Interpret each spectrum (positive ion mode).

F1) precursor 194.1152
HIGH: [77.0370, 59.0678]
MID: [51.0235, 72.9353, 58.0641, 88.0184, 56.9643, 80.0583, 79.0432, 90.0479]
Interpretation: Likely formula C11H15NO2 ([M+H]+, ion C11H16NO2+). Confidence 0.86. Retention 0.1 min.

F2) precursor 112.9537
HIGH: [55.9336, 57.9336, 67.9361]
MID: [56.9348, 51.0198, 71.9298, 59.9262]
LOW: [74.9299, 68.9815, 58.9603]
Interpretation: Likely inorganic or metal-containing ion. Confidence 0.80. Retention 0.2 min.

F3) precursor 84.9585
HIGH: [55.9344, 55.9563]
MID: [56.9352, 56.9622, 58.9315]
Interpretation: Likely inorganic or metal-containing ion. Confidence 0.80. Retention 0.3 min.

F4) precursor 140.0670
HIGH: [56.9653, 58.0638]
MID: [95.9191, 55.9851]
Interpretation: The ion is C5H11NNaO2+. This ion alone may not settle the call. Some main peaks are unassigned, so the spectrum may be mixed. Retention 0.3 min.

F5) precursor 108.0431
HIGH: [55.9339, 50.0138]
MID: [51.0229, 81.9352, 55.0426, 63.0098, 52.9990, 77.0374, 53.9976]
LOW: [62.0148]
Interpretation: Likely formula C6H5NO ([M+H]+, ion C6H6NO+). Some main peaks are unassigned, so the spectrum may be mixed. Retention 0.4 min.

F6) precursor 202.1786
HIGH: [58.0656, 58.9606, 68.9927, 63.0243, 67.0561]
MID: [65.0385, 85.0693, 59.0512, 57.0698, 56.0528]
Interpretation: Tentative composition C11H24NO2+. Confidence 0.75. Retention 0.4 min.

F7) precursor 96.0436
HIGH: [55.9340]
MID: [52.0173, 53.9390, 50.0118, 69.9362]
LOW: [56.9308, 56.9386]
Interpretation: Tentative composition C5H6NO+. A better scan would help confirm this. Some main peaks are unassigned, so the spectrum may be mixed. Retention 0.5 min.

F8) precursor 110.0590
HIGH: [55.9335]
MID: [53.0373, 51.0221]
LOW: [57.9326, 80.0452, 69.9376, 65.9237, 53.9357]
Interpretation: The ion is C6H8NO+. A better scan would help confirm this. Some main peaks are unassigned, so the spectrum may be mixed. Retention 0.5 min.

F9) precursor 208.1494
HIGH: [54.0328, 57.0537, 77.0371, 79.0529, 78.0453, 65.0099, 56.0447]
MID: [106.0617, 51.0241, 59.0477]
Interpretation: No confident match or formula. Retention 0.5 min.

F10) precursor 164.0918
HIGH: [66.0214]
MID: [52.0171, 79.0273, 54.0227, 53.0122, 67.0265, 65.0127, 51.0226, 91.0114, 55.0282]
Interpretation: [M+H]+ of C7H9N5, probably 6-dimethylaminopurine, CN(C)c1ncnc2nc[nH]c12. Confidence 0.85. Retention 0.6 min.
Possible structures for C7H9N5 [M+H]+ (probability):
  6-dimethylaminopurine, CN(C)c1ncnc2nc[nH]c12 85%
  other 15%

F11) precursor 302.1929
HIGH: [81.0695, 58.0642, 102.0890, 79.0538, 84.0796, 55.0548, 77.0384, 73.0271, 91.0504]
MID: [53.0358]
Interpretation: Likely formula C15H27NO5 ([M+H]+, ion C15H28NO5+). Confidence 0.78. Retention 0.7 min.
Possible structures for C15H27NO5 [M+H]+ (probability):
  CC1(C)CC(OC(=O)CCC(=O)O)CC(C)(C)N1CCO 11%
  CC1(C)CC(O)CC(C)(C)N1CCOC(=O)CCC(=O)O 4%
  other 85%

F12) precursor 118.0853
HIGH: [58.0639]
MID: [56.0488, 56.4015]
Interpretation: Precursor loses C2H4O2 to 58.0639. The ion is C5H12NO2+. A better scan would help confirm this. Confidence 0.96. Retention 0.8 min.

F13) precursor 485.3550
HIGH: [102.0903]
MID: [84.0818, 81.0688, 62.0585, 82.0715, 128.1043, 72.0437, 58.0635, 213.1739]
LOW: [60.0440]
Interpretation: Tentative composition C26H49N2O6+. A better scan would help confirm this. Confidence 0.76. Retention 0.9 min.

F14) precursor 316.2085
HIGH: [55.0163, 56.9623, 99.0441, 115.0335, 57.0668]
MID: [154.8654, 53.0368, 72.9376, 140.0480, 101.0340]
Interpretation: Tentative composition C16H30NO5+. A better scan would help confirm this. Some main peaks are unassigned, so the spectrum may be mixed. Retention 1.0 min.

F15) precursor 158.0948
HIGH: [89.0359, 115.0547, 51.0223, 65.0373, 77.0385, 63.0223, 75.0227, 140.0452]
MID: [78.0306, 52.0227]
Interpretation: By mass alone: 77.0385 C6H5+. Retention 1.0 min.

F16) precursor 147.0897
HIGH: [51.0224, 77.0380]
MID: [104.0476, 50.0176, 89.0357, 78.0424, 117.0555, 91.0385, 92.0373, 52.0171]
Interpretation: [M+H]+ of C9H10N2, probably Dimethylbenzimidazole, Cc1cc2nc[nH]c2cc1C. Confidence 0.71. Retention 1.0 min.
Possible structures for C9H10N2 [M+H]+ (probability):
  Dimethylbenzimidazole, Cc1cc2nc[nH]c2cc1C 71%
  other 29%

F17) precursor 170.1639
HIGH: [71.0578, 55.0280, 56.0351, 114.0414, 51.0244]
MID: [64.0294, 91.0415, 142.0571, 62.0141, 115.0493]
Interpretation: Tentative composition C9H20N3+. This ion alone may not settle the call. Confidence 0.51. Retention 1.1 min.

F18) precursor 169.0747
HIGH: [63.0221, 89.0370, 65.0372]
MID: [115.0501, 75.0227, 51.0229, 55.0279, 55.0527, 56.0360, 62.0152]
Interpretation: Tentatively Norharman, c1ccc2c(c1)[nH]c1cnccc12 (C11H8N2, [M+H]+). Confidence 0.52. Retention 1.1 min.
Possible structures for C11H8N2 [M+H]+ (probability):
  Norharman, c1ccc2c(c1)[nH]c1cnccc12 52%
  C1=Cc2c[nH]c3cccc(c23)C=N1 4%
  other 44%

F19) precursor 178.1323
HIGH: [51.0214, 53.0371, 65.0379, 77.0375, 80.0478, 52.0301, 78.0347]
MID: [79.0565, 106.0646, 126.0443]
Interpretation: Tentative formulas, best first: C10H16N3+, score 0.33. Retention 1.2 min.

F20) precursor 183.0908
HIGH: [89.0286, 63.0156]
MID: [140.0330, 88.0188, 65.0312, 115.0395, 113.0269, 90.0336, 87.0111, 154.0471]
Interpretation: Tentative composition C12H11N2+. A better scan would help confirm this. Some main peaks are unassigned, so the spectrum may be mixed. Retention 1.2 min.

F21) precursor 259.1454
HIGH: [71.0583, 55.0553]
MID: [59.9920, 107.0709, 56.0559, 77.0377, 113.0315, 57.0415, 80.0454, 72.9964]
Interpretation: By mass alone: 55.0553 C4H7+. Retention 1.2 min.

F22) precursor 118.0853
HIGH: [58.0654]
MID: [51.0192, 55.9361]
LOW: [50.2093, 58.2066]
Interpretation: Precursor loses C2H4O2 to 58.0654. The ion is C5H12NO2+. Confidence 0.91. Retention 1.2 min.

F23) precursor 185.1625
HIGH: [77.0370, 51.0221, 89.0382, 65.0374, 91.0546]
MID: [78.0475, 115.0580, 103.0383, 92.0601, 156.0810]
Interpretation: Tentative composition C10H21N2O+. A better scan would help confirm this. Confidence 0.69. Retention 1.2 min.

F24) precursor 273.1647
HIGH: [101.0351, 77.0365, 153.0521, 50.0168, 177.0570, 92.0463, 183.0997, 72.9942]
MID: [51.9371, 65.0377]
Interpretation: No confident match or formula. Retention 1.3 min.

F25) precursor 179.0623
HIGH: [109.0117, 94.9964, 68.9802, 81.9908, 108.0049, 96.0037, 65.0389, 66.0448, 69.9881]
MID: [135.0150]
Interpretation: Tentatively N,N-dimethyl-1,3-benzothiazol-2-amine, CN(C)c1nc2ccccc2s1 (C9H10N2S, [M+H]+). Confidence 0.59. Retention 1.3 min.
Possible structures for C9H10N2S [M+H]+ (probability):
  N,N-dimethyl-1,3-benzothiazol-2-amine, CN(C)c1nc2ccccc2s1 59%
  other 41%

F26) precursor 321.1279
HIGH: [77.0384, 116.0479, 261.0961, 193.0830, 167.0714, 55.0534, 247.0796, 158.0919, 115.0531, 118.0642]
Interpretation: By mass alone: 55.0534 C4H7+. Retention 1.4 min.

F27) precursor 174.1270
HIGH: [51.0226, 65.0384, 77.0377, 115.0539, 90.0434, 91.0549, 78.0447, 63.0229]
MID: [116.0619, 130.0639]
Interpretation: Precursor loses C3H9N to 115.0539. Tentatively 2,2,4-Trimethyl-1,2-dihydroquinoline, CC1=CC(C)(C)Nc2ccccc21 (C12H15N, [M+H]+). Confidence 0.54. Retention 1.4 min.
Possible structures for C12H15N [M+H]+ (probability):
  2,2,4-Trimethyl-1,2-dihydroquinoline, CC1=CC(C)(C)Nc2ccccc21 54%
  other 46%

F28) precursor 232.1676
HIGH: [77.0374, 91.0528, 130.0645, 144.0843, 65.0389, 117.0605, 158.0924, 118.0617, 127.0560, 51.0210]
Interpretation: By mass alone: 65.0389 C5H5+. Tentative formulas, best first: C15H22NO+, score 0.47. Retention 1.4 min.

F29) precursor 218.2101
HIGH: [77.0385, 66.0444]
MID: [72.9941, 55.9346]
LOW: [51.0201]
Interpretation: Tentative composition C12H28NO2+. Retention 1.4 min.

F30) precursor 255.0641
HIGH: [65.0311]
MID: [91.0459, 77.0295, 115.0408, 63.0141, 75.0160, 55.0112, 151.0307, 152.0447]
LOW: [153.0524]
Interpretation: Tentative composition C15H11O4+. A better scan would help confirm this. Some main peaks are unassigned, so the spectrum may be mixed. Retention 1.5 min.

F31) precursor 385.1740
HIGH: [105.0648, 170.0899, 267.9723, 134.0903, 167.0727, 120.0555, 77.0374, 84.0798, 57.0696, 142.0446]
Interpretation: Tentative composition C21H25N2O5+. This ion alone may not settle the call. Confidence 0.75. Retention 1.6 min.

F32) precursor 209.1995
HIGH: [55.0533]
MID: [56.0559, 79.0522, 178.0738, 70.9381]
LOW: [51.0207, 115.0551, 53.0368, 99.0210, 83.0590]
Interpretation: The ion is C13H25N2+. A better scan would help confirm this. Confidence 0.96. Retention 1.6 min.
Possible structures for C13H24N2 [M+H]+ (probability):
  N,N'-dicyclohexylmethanimidamide, C(=NC1CCCCC1)NC1CCCCC1 13%
  other 87%

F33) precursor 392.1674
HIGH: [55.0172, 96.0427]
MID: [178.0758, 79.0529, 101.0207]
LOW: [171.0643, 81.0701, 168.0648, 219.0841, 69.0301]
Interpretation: By mass alone: 81.0701 C6H9+, 55.0172 C3H3O+. Retention 1.6 min.

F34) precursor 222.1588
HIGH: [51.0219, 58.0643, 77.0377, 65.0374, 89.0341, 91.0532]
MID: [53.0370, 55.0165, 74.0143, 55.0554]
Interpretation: By mass alone: 58.0643 C3H8N+, 55.0554 C4H7+, 55.0165 C3H3O+. Tentative formulas, best first: C12H20N3O+, score 0.35. Retention 1.7 min.

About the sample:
Species: Antarctic bacteria
Instrument: Agilent QTOF
Treatment: sodium nitroprusside (SNP)
Medium: ISP4
Title: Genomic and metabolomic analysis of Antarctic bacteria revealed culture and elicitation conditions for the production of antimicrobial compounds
